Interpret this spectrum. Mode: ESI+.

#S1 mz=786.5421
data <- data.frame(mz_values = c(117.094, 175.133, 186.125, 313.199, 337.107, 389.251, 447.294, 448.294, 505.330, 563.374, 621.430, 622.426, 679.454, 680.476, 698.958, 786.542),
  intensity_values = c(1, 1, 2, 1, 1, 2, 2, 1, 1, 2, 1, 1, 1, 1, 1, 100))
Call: Ion formula probably C44H78NNaO7P+. This ion alone may not settle the call. Eluted at 573 s.

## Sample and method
Source: Homo sapiens
Mass spectrometer: maXis
Preparation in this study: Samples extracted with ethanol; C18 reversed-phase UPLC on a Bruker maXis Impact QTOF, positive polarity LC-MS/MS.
Clinical group: healthy late preterm infant
Method: C18 RP-UPLC maXis Impact positive mode
Material: skin swab
Tags: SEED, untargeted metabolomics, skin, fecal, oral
